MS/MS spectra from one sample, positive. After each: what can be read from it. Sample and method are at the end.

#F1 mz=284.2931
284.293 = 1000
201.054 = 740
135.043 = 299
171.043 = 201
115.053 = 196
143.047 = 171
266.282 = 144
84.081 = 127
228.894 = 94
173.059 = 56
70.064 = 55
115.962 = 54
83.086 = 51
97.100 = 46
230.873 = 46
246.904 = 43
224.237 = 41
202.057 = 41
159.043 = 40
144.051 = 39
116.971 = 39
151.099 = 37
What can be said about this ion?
C18H38NO+; most likely C18H37NO as [M+H]+. No structure assigned. RT 9.9 min.

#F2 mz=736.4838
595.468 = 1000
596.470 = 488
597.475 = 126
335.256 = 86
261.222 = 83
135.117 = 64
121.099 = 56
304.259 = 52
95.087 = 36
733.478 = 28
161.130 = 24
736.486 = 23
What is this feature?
Ion formula C41H71NO8P+; adduct and structure open. RT 9.7 min.

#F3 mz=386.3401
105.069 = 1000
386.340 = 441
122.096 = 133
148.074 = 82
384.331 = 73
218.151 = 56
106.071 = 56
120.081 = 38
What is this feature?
Tentatively the lipid FA 18:1 amide of phenethylamine (C26H43NO, [M+H]+). (p = 0.65). RT 9.5 min.
Annotated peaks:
  105.069: C8H9+
  122.096: C8H12N+
  148.074: C9H10NO+
  218.151: C14H20NO+
  386.340: C26H44NO+ (precursor)

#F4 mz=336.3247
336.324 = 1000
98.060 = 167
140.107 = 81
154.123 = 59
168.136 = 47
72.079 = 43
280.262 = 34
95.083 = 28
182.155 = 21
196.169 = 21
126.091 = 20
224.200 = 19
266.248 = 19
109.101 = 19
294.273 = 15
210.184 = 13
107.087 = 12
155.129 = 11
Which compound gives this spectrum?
Tentatively the lipid FA 18:1 amide of pyrrolidine (C22H41NO, [M+H]+). (p = 0.55). RT 9.5 min.
Annotated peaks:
  72.079: C4H10N+
  98.060: C5H8NO+
  107.087: C8H11+
  109.101: C8H13+
  126.091: C7H12NO+
  140.107: C8H14NO+
  154.123: C9H16NO+
  168.136: C10H18NO+
  182.155: C11H20NO+
  196.169: C12H22NO+
  210.184: C13H24NO+
  224.200: C14H26NO+
  266.248: C17H32NO+
  280.262: C18H34NO+
  336.324: C22H42NO+ (precursor)

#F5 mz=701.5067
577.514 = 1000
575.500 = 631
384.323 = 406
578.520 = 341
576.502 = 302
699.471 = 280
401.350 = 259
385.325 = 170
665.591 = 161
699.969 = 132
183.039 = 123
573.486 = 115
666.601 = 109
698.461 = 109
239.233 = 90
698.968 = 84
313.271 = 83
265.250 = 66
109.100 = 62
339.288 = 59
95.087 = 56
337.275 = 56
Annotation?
Likely 1-palmitoyl-2-linoleoyl-glycero-3-phosphoethanol, CCCCCC=CCC=CCCCCCCCC(=O)OC(COC(=O)CCCCCCCCCCCCCCC)COP(=O)(O)OCC or a close isomer (C39H73O8P, [M+H]+). (p = 0.76). RT 9.6 min.
Candidates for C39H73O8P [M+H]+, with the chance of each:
  1-palmitoyl-2-linoleoyl-glycero-3-phosphoethanol, CCCCCC=CCC=CCCCCCCCC(=O)OC(COC(=O)CCCCCCCCCCCCCCC)COP(=O)(O)OCC 15%
  CCCCCC=CCC=CCCCCCCCC(=O)OCC(COP(=O)(O)OCC)OC(=O)CCCCCCCCCCCCCCC 12%
  CCCCCC=CCC=CCCCCCCCCCCCC(=O)OC(COC(=O)CCCCCCCCCCC)COP(=O)(O)OCC 6%
  CCCC=CCC=CCCCCCCCC(=O)OC(COC(=O)CCCCCCCCCCCCCCCCC)COP(=O)(O)OCC 6%
  CCCCCCC=CCC=CCCCCCCCC(=O)OC(COC(=O)CCCCCCCCCCCCCC)COP(=O)(O)OCC 6%
  none of these 55%
Annotated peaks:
  95.087: C7H11+
  109.100: C8H13+
  183.039: C5H12O5P+
  265.250: C18H33O+
  313.271: C19H37O3+
  337.275: C21H37O3+
  339.288: C21H39O3+
  573.486: C37H65O4+

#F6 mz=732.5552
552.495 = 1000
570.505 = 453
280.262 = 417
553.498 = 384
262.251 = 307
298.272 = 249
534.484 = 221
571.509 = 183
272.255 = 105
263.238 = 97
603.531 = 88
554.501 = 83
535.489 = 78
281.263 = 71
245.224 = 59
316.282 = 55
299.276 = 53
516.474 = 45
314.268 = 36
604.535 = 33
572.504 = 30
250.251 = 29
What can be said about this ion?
C40H78NO10+; most likely C40H77NO10 as [M+H]+. No structure assigned. This scan alone may not settle the call. (p = 0.89). RT 9.6 min.
Annotated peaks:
  245.224: C18H29+
  262.251: C18H32N+
  263.238: C18H31O+
  272.255: C16H34NO2+
  280.262: C18H34NO+
  298.272: C18H36NO2+
  316.282: C18H38NO3+
  534.484: C34H64NO3+
  552.495: C34H66NO4+
  570.505: C34H68NO5+
  603.531: C39H71O4+

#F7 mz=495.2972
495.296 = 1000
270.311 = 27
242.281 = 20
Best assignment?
Tentative composition C33H39N2O2+. This scan alone may not settle the call. RT 9.8 min.

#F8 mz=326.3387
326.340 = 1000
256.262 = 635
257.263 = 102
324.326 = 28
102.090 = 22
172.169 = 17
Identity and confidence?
C21H44NO+; most likely C21H43NO as [M+H]+. No structure assigned. Class: Fatty Acyls. (p = 0.99). RT 9.5 min.
Candidates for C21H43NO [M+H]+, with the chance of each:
  amylamine-C16:0, CCCCCCCCCCCCCCCC(=O)NCCCCC 16%
  N-(3-methylbutyl)hexadecanamide, CCCCCCCCCCCCCCCC(=O)NCCC(C)C 10%
  CCCCCCCCCCCCCCCC(=O)NCC(C)CC (in silico) 6%
  none of these 68%
Annotated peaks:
  256.262: C16H34NO+
  326.340: C21H44NO+ (precursor)

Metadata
Source given for the study: food metagenome
Instrument: maXis
Food category: food_source_plant
Setting: solid material, frozen
Material: Brussels_sprouts_cooked_from_fresh_fat_added_in_cooking
Method: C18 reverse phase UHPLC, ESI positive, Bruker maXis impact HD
Extract: ethanol-water (19:1)
Project: GFOP - Food - Beverage - Data set 1
Accession: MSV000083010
